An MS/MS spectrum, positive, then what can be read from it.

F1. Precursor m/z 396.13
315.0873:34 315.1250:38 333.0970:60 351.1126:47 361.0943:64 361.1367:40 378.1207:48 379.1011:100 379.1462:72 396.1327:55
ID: Unknown. RT 2.3 min.

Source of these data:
Source given for the study: environmental samples
Acquired on: Q Exactive
Preparation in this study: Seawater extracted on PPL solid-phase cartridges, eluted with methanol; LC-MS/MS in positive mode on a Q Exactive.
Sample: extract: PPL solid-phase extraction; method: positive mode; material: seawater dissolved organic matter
Dataset: Marine DOM Hawaii K-Bay Survey
